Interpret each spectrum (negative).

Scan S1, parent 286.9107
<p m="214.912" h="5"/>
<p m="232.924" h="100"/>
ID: Likely inorganic or metal-containing ion. This scan alone may not settle the call. Confidence 0.78. Retention time: 235 s. Energy setting: 30.

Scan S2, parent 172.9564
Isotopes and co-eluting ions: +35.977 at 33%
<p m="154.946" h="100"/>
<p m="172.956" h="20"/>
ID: Losses from the precursor: H2O to 154.946. Tentative composition C7H3Cl2O-. May be an in-source fragment. Confidence 0.83. Retention time: 235 s. Energy setting: 30.

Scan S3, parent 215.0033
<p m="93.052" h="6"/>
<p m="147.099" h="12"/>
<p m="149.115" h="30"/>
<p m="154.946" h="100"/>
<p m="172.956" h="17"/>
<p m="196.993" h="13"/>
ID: No formula scored well. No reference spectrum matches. The spectrum may be mixed. Retention time: 236 s. Energy setting: 30.

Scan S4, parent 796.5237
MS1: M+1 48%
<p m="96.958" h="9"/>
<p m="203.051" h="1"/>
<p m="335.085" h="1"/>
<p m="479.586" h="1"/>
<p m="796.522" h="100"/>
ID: Tentative composition C40H78NO12S-. Retention time: 238 s. Energy setting: 30.

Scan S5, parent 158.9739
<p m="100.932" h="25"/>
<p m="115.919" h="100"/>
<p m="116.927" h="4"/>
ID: Likely inorganic or metal-containing ion. Confidence 0.80. Retention time: 239 s. Energy setting: 30.

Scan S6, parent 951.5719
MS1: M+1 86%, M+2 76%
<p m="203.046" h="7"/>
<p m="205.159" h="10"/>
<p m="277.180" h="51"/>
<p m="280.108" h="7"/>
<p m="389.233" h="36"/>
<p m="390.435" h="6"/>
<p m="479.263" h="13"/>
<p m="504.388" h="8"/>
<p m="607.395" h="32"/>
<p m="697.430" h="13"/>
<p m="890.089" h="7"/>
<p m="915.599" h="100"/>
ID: Fragments: 697.430 C41H61O9-, 479.263 C26H39O8-, 205.159 C14H21O-, 203.046 C9H12ClO3-. C56H84ClO10-; most likely C56H84O10 as [M+Cl]-. No structure assigned. Retention time: 240 s. Energy setting: 30.

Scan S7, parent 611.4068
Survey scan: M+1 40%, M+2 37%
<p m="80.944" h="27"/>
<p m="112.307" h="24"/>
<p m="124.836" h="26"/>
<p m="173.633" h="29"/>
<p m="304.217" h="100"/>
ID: Tentative composition C35H60ClO6-. Another ion of the same compound would help confirm this. Much of the strong signal is not assigned to this ion. Retention time: 241 s. Energy setting: 30.

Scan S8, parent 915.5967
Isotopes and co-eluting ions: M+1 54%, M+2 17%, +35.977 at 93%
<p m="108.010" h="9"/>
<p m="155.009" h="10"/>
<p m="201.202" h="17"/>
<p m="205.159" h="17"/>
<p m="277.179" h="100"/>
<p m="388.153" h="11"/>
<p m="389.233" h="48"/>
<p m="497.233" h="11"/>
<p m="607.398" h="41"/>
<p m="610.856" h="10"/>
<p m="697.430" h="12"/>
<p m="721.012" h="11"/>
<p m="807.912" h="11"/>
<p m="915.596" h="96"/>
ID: Tentatively CC(C)(C)c1cc(CCC(=O)OCC(CO)(COC(=O)CCc2cc(C(C)(C)C)c(O)c(C(C)(C)C)c2)COC(=O)CCc2cc(C(C)(C)C)c(O)c(C(C)(C)C)c2)cc(C(C)(C)C)c1O (C56H84O10, [M-H]-). This scan alone may not settle the call. Confidence 0.57. Retention time: 241 s. Energy setting: 30.
Structure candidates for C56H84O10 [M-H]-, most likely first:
CC(C)(C)c1cc(CCC(=O)OCC(CO)(COC(=O)CCc2cc(C(C)(C)C)c(O)c(C(C)(C)C)c2)COC(=O)CCc2cc(C(C)(C)C)c(O)c(C(C)(C)C)c2)cc(C(C)(C)C)c1O, p=0.57
not listed, p=0.43

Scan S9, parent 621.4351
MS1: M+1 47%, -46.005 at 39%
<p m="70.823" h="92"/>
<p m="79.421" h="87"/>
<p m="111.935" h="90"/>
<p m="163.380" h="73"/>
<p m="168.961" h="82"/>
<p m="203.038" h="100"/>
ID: Composition C36H61O8-; not identified further. This scan alone may not settle the call. Much of the strong signal is not assigned to this ion. Retention time: 242 s. Energy setting: 30.

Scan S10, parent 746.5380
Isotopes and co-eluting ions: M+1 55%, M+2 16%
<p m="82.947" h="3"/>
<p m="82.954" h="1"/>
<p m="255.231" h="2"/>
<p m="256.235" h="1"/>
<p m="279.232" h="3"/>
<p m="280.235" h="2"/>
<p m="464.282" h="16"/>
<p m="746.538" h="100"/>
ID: Peaks explained: 464.282 C26H42NO4S-, 279.232 C18H31O2-, 255.231 C16H31O2-. [M-H]- of C44H77NO6S; probably CCCCCCCCC=CCCCCCCCC(=O)OC1CCC2(C)C(CCC3C2CCC2(C)C(C(C)CCC(=O)NCCS(=O)(=O)O)CCC32)C1 or a near isomer. Confidence 0.72. Retention time: 243 s. Energy setting: 30.
Structure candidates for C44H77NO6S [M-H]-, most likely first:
CCCCCCCCC=CCCCCCCCC(=O)OC1CCC2(C)C(CCC3C2CCC2(C)C(C(C)CCC(=O)NCCS(=O)(=O)O)CCC32)C1, p=0.72
not listed, p=0.28

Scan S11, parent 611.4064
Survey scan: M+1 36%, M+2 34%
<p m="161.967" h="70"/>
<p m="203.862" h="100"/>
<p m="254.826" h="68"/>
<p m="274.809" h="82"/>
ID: Composition C35H60ClO6-; not identified further. Another ion of the same compound would help confirm this. Much of the strong signal is not assigned to this ion. Retention time: 244 s. Energy setting: 30.

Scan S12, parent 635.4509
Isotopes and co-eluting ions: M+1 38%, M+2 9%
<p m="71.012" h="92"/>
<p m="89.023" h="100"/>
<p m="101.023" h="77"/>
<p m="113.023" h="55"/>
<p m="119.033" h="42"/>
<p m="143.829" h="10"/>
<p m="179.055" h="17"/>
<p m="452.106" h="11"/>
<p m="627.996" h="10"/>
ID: Tentative composition C37H63O8-. This scan alone may not settle the call. Much of the strong signal is not assigned to this ion. Retention time: 244 s. Energy setting: 30.

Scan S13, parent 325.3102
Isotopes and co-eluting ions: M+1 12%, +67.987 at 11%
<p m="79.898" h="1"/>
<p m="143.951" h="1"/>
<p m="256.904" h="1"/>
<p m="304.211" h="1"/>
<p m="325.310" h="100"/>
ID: Tentative composition C21H41O2-. Retention time: 244 s. Energy setting: 30.

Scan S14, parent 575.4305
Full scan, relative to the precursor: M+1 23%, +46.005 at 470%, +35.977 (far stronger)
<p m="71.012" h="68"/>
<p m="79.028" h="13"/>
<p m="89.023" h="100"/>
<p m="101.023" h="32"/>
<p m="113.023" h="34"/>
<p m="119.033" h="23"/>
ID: Assigned ions: 119.033 C4H7O4-, 113.023 C5H5O3-, 101.023 C4H5O3-. Composition C35H59O6-; not identified further. Much of the strong signal is not assigned to this ion. Retention time: 244 s. Energy setting: 30.

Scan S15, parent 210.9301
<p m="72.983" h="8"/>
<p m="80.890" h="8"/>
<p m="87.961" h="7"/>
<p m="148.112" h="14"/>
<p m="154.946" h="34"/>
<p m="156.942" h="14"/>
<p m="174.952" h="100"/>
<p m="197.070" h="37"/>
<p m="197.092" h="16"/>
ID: Likely inorganic or metal-containing ion. Confidence 0.80. Retention time: 246 s. Energy setting: 30.

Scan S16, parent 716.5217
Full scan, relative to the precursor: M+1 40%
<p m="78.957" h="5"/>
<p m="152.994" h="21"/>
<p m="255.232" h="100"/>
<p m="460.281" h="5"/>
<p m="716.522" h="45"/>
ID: C39H75NO8P-; most likely C39H76NO8P as [M-H]-. No structure assigned. Confidence 0.99. Retention time: 251 s. Energy setting: 30.
Structure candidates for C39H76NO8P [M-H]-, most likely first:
LNAPE 16:0/N-18:1, CCCCCCCCC=CCCCCCCCC(=O)NCCOP(=O)(O)OCC(O)COC(=O)CCCCCCCCCCCCCCC, p=0.30
not listed, p=0.70

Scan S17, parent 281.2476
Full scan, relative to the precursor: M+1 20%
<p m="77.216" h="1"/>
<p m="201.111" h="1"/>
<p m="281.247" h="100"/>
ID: Composition C18H33O2-; not identified further. This scan alone may not settle the call. Retention time: 253 s. Energy setting: 30.

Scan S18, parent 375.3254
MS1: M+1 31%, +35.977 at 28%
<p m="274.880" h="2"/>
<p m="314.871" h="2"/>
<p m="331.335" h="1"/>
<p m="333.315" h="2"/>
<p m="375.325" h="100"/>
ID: Losses from the precursor: CO2 to 331.335. Fragments: 333.315 C23H41O-, 331.335 C24H43-. C25H43O2-; most likely C25H44O2 as [M-H]-. No structure assigned. Retention time: 254 s. Energy setting: 30.

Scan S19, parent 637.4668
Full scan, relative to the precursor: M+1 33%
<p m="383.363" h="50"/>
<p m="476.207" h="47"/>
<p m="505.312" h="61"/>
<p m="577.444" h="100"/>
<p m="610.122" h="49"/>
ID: Losses from the precursor: C2H4O2 to 577.444. Composition C37H65O8-; not identified further. Much of the strong signal is not assigned to this ion. Retention time: 254 s. Energy setting: 30.

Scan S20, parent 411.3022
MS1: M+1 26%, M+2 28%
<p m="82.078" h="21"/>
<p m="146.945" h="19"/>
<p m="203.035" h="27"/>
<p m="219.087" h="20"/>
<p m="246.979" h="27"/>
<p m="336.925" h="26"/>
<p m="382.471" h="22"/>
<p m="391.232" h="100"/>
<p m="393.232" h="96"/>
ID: Composition C25H44ClO2-; not identified further. Another ion of the same compound would help confirm this. Much of the strong signal is not assigned to this ion. Retention time: 255 s. Energy setting: 30.

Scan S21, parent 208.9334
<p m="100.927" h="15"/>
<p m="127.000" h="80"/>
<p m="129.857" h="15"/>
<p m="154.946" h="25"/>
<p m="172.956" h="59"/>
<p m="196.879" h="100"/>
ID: Losses from the precursor: HCl to 172.956. Tentative composition C7H4Cl3O-. This scan alone may not settle the call. Much of the strong signal is not assigned to this ion. Retention time: 257 s. Energy setting: 30.

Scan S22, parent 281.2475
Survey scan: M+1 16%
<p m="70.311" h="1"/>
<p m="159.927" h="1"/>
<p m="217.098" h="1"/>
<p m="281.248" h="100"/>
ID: Tentative composition C18H33O2-. This scan alone may not settle the call. Retention time: 258 s. Energy setting: 30.

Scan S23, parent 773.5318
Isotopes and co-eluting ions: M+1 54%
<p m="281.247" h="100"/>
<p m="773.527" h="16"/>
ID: C42H78O10P-; most likely C42H79O10P as [M-H]-. No structure assigned. Confidence 0.78. Retention time: 259 s. Energy setting: 30.

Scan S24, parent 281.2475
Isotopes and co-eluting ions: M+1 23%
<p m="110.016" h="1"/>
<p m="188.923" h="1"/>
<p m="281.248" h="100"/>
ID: Composition C18H33O2-; not identified further. This scan alone may not settle the call. Retention time: 261 s. Energy setting: 30.

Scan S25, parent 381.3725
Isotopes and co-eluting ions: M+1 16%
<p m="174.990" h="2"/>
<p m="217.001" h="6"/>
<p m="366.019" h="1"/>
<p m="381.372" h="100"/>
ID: Tentative composition C25H49O2-. Retention time: 261 s. Energy setting: 30.

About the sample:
Organism or sample type: Homo sapiens
Instrument: Thermo Q Exactive Plus Orbitrap
Study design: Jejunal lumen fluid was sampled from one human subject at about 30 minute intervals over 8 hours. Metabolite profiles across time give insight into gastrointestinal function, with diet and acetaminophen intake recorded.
Time: time point 16
Material: jejunum lumen supernatant
Method: CSH, negative mode
Sample metadata: factor: Time point 16
Project: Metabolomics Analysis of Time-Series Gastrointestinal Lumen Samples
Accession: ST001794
